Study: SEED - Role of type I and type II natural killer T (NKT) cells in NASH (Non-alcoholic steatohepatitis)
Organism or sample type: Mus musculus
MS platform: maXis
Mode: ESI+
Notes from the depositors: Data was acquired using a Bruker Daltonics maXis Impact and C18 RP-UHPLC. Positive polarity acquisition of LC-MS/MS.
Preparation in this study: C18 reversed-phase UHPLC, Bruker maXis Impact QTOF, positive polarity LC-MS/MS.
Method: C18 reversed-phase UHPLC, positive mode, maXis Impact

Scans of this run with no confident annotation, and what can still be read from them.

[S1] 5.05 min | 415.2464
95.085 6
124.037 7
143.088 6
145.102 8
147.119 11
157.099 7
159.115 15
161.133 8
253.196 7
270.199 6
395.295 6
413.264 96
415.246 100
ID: Ion formula probably C23H36NaO5+. A better scan would help confirm this.

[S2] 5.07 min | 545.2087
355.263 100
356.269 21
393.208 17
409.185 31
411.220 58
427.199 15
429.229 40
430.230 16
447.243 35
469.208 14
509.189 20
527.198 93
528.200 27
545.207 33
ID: Precursor loses H2O to 527.198, 2 H2O to 509.189. Formula: undetermined. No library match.

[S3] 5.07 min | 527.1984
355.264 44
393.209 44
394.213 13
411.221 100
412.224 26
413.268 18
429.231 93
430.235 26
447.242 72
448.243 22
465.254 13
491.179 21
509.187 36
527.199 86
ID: Precursor loses H2O to 509.187, 2 H2O to 491.179, SO3 to 447.242. Formula: undetermined. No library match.

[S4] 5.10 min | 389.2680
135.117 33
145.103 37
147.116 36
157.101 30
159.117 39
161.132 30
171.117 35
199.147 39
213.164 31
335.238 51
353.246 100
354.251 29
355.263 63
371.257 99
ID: Precursor loses H2O to 371.257. The ion is C24H37O4+. Class: Steroids and steroid derivatives. Estimated probability 1.00.

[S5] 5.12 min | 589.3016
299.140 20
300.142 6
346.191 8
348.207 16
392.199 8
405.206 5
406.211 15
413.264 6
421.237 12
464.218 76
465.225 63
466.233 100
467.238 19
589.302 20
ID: C33H41N4O6+; most likely C33H40N4O6 as [M+H]+. No structure assigned. Estimated probability 0.86.
Structure candidates for C33H40N4O6 [M+H]+, most likely first: 0.13 CC=C1C(=CC2=NC(=Cc3[nH]c(CC4NC(=O)C(CC)=C4C)c(C)c3CCC(=O)O)C(CCC(=O)O)=C2C)NC(=O)C1C (in silico); 0.87 not listed

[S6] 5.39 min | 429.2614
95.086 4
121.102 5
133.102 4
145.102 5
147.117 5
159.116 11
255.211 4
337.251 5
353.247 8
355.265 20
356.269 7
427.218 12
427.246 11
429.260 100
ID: C24H38NaO5+; most likely C24H38O5 as [M+Na]+. No structure assigned. Class: Steroids and steroid derivatives. Estimated probability 0.89.
Structure candidates for C24H38O5 [M+Na]+, most likely first: 0.24 3beta,7alpha,12alpha-Trihydroxychol-5-en-24-oic Acid, CC(CCC(=O)O)C1CCC2C3C(O)C=C4CC(O)CCC4(C)C3CC(O)C12C; 0.03 CC1CC(=O)C(C)(CCC(=O)O)C2CCC3(C)C(C(C)CCC(=O)O)CCC3C12; 0.73 not listed

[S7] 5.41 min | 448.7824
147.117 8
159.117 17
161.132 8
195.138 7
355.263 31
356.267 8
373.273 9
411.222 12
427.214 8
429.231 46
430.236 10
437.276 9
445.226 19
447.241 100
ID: Fragments with one fitting formula: 161.132 C12H17+, 159.117 C12H15+, 147.117 C11H15+. Formula: undetermined. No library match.

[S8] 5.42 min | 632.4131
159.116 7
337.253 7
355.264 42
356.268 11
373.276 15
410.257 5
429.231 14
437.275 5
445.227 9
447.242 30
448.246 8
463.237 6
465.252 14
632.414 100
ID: Formula: undetermined. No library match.
